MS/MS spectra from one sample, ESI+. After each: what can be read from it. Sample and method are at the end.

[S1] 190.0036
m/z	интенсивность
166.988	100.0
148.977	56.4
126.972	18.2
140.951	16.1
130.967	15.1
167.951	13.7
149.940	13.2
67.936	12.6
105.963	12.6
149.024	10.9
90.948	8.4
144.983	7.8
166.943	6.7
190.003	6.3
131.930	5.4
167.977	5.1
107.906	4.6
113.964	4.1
Reads as inorganic or metal-containing ion. Retention 6.6 min.

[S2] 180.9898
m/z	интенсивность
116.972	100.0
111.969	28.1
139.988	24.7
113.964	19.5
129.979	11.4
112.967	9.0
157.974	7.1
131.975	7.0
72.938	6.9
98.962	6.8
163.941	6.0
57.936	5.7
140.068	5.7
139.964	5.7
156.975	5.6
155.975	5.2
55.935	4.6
Reads as inorganic or metal-containing ion. Retention 7.0 min.

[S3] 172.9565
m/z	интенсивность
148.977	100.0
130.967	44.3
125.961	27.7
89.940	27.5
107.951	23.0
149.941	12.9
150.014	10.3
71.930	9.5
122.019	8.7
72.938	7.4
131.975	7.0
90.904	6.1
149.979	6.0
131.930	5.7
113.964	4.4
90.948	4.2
Reads as inorganic or metal-containing ion. Retention 7.2 min.

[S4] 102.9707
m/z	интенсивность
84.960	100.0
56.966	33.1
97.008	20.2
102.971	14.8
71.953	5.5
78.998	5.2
Reads as inorganic or metal-containing ion. Retention 7.5 min.

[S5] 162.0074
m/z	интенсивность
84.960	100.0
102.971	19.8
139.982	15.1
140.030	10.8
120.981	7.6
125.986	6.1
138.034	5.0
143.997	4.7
Reads as inorganic or metal-containing ion. Retention 8.5 min.

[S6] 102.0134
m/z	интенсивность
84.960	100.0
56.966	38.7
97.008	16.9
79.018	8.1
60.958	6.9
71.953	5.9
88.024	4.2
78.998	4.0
Reads as inorganic or metal-containing ion. Retention 8.5 min.

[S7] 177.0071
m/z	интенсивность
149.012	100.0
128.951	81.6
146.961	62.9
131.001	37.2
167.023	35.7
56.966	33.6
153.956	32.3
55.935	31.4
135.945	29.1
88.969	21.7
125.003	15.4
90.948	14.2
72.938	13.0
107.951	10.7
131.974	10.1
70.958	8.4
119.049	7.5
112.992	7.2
Reads as iron adduct ion (FeC2H9N4O2+). Retention 8.5 min.

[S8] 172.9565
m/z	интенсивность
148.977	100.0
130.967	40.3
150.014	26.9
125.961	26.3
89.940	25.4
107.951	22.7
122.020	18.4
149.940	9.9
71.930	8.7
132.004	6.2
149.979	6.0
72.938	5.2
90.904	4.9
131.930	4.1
Reads as inorganic or metal-containing ion. Retention 8.6 min.

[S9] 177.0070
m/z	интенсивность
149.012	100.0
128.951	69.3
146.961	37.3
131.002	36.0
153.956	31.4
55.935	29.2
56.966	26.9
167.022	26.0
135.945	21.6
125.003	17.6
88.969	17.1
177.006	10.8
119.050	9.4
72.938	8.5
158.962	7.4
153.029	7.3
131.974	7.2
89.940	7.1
Reads as metal adduct ion. Retention 9.1 min.

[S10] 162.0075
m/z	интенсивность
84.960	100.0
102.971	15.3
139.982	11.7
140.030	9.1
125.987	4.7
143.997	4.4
Reads as inorganic or metal-containing ion. Retention 9.1 min.

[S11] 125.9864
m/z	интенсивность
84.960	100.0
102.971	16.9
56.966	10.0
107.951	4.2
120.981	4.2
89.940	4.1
Reads as inorganic or metal-containing ion. Retention 9.1 min.

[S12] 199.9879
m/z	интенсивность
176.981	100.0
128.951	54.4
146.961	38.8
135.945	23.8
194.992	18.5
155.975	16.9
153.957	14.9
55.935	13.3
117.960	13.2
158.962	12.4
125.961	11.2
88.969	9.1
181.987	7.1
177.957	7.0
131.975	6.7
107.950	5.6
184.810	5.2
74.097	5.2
Reads as inorganic or metal-containing ion. Retention 9.8 min.

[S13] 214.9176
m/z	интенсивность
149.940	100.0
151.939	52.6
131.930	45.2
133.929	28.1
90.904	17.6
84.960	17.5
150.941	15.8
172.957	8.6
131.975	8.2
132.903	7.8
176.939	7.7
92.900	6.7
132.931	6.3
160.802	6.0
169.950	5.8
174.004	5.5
Reads as inorganic or metal-containing ion. Retention 10.0 min.

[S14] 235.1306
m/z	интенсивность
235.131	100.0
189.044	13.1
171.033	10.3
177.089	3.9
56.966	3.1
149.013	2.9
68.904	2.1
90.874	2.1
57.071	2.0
Best ion formula, uncertain: C12H20NaO3+. Possibly formed in the source. Retention 10.2 min.

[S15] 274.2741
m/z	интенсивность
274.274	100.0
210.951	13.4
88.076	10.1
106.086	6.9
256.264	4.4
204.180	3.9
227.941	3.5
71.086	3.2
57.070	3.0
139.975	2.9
Composition C16H36NO2+; not identified further. Retention 10.3 min.
Peak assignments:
57.070 = C4H9+
71.086 = C5H11+
256.264 = C16H34NO+ loss of H2O
274.274 = C16H36NO2+ precursor

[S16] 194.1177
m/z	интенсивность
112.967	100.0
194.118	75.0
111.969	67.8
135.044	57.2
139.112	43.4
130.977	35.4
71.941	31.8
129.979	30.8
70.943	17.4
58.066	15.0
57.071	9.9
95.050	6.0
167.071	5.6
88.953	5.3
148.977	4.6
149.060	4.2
Best ion formula, uncertain: C11H16NO2+. Much of the strong signal is not assigned to this ion. Retention 10.5 min.

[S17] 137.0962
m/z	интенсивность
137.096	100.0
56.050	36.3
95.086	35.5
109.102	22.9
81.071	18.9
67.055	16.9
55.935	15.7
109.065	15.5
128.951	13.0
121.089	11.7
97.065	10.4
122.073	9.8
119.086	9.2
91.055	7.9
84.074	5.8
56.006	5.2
Composition C9H13O+; not identified further. Retention 10.7 min.
Peak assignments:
67.055 = C5H7+ loss of C4H6O
81.071 = C6H9+ loss of C3H4O
91.055 = C7H7+ loss of C2H6O
95.086 = C7H11+ loss of C2H2O
97.065 = C6H9O+ loss of C3H4
109.065 = C7H9O+ loss of C2H4
109.102 = C8H13+ loss of CO
119.086 = C9H11+ loss of H2O
122.073 = C8H10O+•
137.096 = C9H13O+ precursor

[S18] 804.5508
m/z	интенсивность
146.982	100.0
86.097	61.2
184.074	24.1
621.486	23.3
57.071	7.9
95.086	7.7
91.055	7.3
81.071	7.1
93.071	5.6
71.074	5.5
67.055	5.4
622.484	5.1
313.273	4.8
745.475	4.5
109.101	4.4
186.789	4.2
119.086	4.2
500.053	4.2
C44H80NNaO8P+; most likely C44H80NO8P as [M+Na]+. No structure assigned. Likely class: Glycerophospholipids. Retention 10.7 min.
Peak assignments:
57.071 = C4H9+
67.055 = C5H7+
81.071 = C6H9+
86.097 = C5H12N+
91.055 = C7H7+
93.071 = C7H9+
95.086 = C7H11+
109.101 = C8H13+
119.086 = C9H11+
146.982 = C2H5NaO4P+

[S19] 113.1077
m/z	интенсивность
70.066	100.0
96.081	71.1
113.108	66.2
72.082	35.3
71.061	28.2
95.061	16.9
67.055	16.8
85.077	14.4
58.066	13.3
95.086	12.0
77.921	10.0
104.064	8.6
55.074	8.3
Best ion formula, uncertain: C6H13N2+. The call may need more than this one scan. Retention 10.9 min.
Peak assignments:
58.066 = C3H8N+ loss of C3H5N
67.055 = C5H7+ loss of CH6N2
70.066 = C4H8N+ loss of C2H5N
71.061 = C3H7N2+ loss of C3H6
72.082 = C4H10N+ loss of C2H3N
85.077 = C4H9N2+ loss of C2H4
96.081 = C6H10N+ loss of NH3
113.108 = C6H13N2+ precursor

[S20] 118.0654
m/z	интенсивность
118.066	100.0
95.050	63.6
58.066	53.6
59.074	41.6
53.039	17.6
Composition C8H8N+; not identified further. Retention 11.1 min.

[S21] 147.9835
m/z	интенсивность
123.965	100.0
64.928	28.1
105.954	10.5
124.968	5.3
Reads as inorganic or metal-containing ion. Retention 11.5 min.

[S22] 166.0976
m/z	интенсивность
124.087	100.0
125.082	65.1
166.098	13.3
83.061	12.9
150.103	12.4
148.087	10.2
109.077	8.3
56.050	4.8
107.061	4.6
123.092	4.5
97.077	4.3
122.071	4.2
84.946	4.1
C8H12N3O+; most likely C8H11N3O as [M+H]+. No structure assigned. Retention 12.6 min.
Ranked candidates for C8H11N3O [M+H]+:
N-(2,5-dimethylpyrimidin-4-yl)acetamide, CC(=O)Nc1nc(C)ncc1C (in silico) (9%)
CC(=O)Nc1cnc(C)nc1C (in silico) (4%)
CC(=O)Nc1nc(C)cnc1C (in silico) (4%)
not listed (83%)
Peak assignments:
56.050 = C3H6N+ loss of C5H6N2O
83.061 = C4H7N2+ loss of C4H5NO
97.077 = C5H9N2+ loss of C3H3NO
107.061 = C6H7N2+ loss of C2H5NO
109.077 = C6H9N2+ loss of C2H3NO
122.071 = C6H8N3+ loss of C2H4O
123.092 = C7H11N2+ loss of HNCO
124.087 = C6H10N3+ loss of C2H2O
148.087 = C8H10N3+ loss of H2O
166.098 = C8H12N3O+ precursor

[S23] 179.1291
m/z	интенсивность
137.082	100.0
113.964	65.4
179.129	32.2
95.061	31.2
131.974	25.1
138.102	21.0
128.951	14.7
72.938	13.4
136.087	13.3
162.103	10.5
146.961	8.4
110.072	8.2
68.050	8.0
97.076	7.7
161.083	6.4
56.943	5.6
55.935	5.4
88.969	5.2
Composition C9H15N4+; not identified further. A better scan would help confirm this. Retention 13.6 min.
Peak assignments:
68.050 = C4H6N+ loss of C5H9N3
95.061 = C5H7N2+ loss of C4H8N2
97.076 = C5H9N2+ loss of C4H6N2
110.072 = C5H8N3+ loss of C4H7N
136.087 = C7H10N3+ loss of C2H5N
137.082 = C6H9N4+ loss of C3H6
162.103 = C9H12N3+ loss of NH3
179.129 = C9H15N4+ precursor

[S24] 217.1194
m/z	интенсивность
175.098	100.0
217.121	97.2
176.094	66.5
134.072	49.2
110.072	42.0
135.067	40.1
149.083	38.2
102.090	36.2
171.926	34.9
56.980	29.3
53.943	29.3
Best ion formula, uncertain: C10H13N6+. The call may need more than this one scan. Retention 13.6 min.
Peak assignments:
110.072 = C5H8N3+ loss of C5H5N3
134.072 = C7H8N3+ loss of C3H5N3
135.067 = C6H7N4+ loss of C4H6N2
149.083 = C7H9N4+ loss of C3H4N2
175.098 = C9H11N4+ loss of CH2N2
176.094 = C8H10N5+ loss of C2H3N
217.121 = C10H13N6+ precursor

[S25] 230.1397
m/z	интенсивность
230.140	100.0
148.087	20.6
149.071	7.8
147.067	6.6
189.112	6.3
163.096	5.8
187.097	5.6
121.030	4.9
Composition C12H16N5+; not identified further. A better scan would help confirm this. Retention 13.7 min.

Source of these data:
MS platform: Q Exactive
Study design: Serum from mice infected with LCMV was profiled by untargeted LC-MS/MS using an extraction protocol with a No Phree kit.
This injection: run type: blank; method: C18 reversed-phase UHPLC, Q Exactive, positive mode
Study: Lab Serum Samples - No Phree Kit 020520
